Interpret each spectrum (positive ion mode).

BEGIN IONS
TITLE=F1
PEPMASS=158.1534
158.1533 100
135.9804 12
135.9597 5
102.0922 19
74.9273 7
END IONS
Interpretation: Likely formula C9H19NO ([M+H]+, ion C9H20NO+). Elutes at 204 s.

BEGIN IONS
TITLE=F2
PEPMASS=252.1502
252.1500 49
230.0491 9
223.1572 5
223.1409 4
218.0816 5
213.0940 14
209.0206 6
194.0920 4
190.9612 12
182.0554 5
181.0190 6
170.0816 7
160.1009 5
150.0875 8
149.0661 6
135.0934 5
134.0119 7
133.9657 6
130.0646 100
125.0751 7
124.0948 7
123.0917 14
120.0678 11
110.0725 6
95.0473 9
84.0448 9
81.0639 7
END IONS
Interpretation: Tentative composition C16H18N3+. Likely class: Indoles and derivatives. Elutes at 204 s.
Peak assignments: 252.1500 precursor; 130.0646 C9H8N+; 123.0917 C7H11N2+; 110.0725 C5H8N3+

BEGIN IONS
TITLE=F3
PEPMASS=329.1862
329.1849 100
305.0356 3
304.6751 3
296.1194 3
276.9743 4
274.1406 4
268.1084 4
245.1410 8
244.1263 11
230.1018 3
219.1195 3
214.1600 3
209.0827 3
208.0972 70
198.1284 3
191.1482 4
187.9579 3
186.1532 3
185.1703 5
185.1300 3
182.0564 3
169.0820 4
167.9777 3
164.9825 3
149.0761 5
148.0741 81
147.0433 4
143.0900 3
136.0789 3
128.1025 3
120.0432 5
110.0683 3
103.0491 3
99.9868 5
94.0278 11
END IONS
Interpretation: Tentative composition C19H25N2O3+. Elutes at 214 s.
Peak assignments: 329.1849 precursor; 274.1406 C16H20NO3+ (loss of C3H5N); 208.0972 C11H14NO3+; 148.0741 C9H10NO+; 147.0433 C9H7O2+; 120.0432 C7H6NO+; 94.0278 C5H4NO+

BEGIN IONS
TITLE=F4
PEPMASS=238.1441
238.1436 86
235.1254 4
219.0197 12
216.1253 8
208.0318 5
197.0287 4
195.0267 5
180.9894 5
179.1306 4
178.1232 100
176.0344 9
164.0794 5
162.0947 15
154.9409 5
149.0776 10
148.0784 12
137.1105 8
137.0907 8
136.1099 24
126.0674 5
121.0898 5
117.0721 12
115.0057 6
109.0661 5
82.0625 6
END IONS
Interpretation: Tentative composition C13H20NO3+. Elutes at 208 s.
Peak assignments: 238.1436 precursor; 178.1232 C11H16NO+ (loss of C2H4O2); 109.0661 C7H9O+

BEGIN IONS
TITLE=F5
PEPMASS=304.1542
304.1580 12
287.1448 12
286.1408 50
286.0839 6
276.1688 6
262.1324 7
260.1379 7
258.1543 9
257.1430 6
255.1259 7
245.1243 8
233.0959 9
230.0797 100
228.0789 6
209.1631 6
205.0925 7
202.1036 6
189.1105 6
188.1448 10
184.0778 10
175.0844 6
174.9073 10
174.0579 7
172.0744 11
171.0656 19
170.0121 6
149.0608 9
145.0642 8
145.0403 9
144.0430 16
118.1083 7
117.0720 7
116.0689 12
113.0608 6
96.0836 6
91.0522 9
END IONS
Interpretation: Tentative composition C17H22NO4+. Elutes at 201 s.
Peak assignments: 286.1408 C17H20NO3+ (loss of H2O); 233.0959 C17H13O+ (loss of H9NO3); 230.0797 C13H12NO3+ (loss of C4H10O); 189.1105 C9H17O4+; 188.1448 C13H18N+; 172.0744 C11H10NO+; 171.0656 C8H11O4+; 149.0608 C9H9O2+; 145.0642 C10H9O+; 144.0430 C9H6NO+; 116.0689 C5H10NO2+; 113.0608 C6H9O2+
Candidates for C17H21NO4 [M+H]+, with the chance of each: Hydromorphinol, CN1CCC23c4c5ccc(O)c4OC2C(O)CCC3(O)C1C5 (24%); COc1ccc(-c2cc(C3(O)CCOC(C)(C)C3)on2)cc1 (4%); Carinatine, COc1cc2c(cc1O)C1C(O)C(CO)C=C3CCN(C2)C31 (3%); not listed (69%)

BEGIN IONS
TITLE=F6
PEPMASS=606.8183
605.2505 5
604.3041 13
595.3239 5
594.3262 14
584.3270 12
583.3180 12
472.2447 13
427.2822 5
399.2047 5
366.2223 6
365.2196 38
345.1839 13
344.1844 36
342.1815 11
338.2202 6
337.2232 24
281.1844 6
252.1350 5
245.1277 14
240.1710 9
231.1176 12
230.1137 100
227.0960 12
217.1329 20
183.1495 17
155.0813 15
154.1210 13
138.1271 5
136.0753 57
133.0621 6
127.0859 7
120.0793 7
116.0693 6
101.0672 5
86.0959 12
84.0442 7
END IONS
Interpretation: Small ions: 116.0693 C5H10NO2+, 86.0959 C5H12N+. Elutes at 204 s.

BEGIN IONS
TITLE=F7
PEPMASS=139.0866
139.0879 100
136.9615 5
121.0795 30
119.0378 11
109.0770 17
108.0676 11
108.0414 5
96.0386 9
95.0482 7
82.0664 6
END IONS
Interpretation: Small ions: 109.0770 C6H9N2+, 82.0664 C5H8N+. Elutes at 200 s.

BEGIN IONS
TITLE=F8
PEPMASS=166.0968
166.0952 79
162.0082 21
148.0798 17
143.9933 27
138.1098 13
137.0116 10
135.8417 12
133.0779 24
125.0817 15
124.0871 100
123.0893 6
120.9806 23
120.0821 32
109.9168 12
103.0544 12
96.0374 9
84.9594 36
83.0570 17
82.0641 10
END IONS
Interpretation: Tentative composition C8H12N3O+. This scan alone may not settle the call. Elutes at 215 s.

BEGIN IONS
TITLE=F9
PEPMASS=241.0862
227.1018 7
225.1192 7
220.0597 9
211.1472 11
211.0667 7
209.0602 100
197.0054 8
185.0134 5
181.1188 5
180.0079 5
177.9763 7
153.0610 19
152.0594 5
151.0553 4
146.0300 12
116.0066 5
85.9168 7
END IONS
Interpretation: Tentative composition C15H13O3+. Elutes at 222 s.
Peak assignments: 209.0602 C14H9O2+ (loss of CH4O); 151.0553 C12H7+ (loss of C3H6O3)
Candidates for C15H12O3 [M+H]+, with the chance of each: Methyl 2-benzoylbenzoate, COC(=O)c1ccccc1C(=O)c1ccccc1 (38%); methyl (E)-3-(4-formylnaphthalen-2-yl)prop-2-enoate, COC(=O)C=Cc1cc(C=O)c2ccccc2c1 (3%); not listed (59%)

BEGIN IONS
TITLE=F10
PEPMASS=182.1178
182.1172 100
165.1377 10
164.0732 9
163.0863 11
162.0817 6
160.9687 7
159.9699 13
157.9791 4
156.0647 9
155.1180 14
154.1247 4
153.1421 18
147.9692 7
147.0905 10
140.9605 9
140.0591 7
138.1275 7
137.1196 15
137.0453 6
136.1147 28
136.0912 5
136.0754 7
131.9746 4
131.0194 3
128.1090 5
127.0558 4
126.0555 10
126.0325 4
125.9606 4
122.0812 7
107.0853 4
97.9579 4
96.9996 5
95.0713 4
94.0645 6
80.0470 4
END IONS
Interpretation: Tentative composition C10H16NO2+. Elutes at 201 s.

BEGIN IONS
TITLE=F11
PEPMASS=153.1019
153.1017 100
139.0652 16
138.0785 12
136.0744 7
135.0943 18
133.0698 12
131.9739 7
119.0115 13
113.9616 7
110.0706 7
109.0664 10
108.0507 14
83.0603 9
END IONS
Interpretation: The ion is C8H13N2O+. This scan alone may not settle the call. Elutes at 226 s.

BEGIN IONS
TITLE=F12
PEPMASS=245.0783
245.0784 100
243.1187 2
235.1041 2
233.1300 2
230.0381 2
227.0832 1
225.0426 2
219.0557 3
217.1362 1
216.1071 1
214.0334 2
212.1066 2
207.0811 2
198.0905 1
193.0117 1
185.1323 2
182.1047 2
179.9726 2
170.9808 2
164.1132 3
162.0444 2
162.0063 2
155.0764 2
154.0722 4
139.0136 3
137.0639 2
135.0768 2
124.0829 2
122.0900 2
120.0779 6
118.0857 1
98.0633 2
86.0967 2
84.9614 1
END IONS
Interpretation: Small ions: 118.0857 C5H12NO2+, 86.0967 C5H12N+. Often a marker: 86.0967 (leucine or isoleucine immonium); isomers are possible. Elutes at 215 s.

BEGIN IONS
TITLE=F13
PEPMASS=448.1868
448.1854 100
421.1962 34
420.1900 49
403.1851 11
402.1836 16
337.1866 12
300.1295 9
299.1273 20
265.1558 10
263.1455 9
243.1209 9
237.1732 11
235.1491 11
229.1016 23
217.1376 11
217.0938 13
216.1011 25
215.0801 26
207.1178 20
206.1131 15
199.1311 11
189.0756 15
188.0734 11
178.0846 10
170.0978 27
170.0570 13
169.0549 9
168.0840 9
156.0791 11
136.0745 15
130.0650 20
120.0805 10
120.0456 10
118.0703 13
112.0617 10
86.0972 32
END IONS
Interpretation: Tentative composition C25H26N3O5+. This scan alone may not settle the call. Elutes at 203 s.
Peak assignments: 448.1854 precursor; 420.1900 C24H26N3O4+ (loss of CO); 402.1836 C24H24N3O3+ (loss of CH2O2); 299.1273 C18H19O4+; 243.1209 C12H19O5+; 235.1491 C18H19+; 229.1016 C18H13+; 216.1011 C13H14NO2+; 215.0801 C12H11N2O2+; 207.1178 C16H15+; 206.1131 C7H16N3O4+; 189.0756 C8H13O5+; 178.0846 C10H12NO2+; 156.0791 C11H10N+; 136.0745 C8H10NO+; 130.0650 C9H8N+; 120.0805 C8H10N+; 120.0456 C7H6NO+; 86.0972 C5H12N+

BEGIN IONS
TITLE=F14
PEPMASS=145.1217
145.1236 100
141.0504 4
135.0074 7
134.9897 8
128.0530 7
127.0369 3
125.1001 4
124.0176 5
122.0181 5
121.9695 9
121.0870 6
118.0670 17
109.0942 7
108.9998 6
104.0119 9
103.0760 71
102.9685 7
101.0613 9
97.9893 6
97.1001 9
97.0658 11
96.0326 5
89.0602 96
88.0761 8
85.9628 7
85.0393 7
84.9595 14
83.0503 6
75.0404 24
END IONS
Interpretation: Small ions: 97.1001 C7H13+, 89.0602 C4H9O2+, 88.0761 C4H10NO+. Often a marker: 89.0602 (polyethylene glycol unit); isomers are possible. Candidate ion formulas, none certain: C8H17O2+ 0.23. Elutes at 213 s.

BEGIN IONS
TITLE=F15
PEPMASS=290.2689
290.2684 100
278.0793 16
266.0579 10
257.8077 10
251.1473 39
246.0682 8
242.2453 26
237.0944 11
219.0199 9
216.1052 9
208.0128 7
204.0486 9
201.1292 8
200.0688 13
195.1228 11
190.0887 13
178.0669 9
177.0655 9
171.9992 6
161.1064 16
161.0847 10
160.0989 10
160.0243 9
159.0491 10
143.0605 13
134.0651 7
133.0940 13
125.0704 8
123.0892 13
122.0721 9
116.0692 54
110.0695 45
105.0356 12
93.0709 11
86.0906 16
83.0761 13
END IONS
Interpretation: Tentative composition C16H36NO3+. This scan alone may not settle the call. Much of the strong signal is not assigned to this ion. Elutes at 212 s.

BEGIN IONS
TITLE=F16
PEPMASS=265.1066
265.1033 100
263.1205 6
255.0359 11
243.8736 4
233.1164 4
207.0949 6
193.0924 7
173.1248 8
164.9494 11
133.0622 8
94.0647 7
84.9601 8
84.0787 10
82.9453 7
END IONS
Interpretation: Tentative composition C12H18NaO5+. This ion alone may not settle the call. Elutes at 208 s.

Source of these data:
Source given for the study: Escherichia coli
MS platform: maXis 4G
Extract: solid-phase extraction, methanol eluate
Material: culture supernatant
Medium: tryptic soy broth
Data set: AMG Bloom Attack
Tags: bacteria, cultures, bloom
Repository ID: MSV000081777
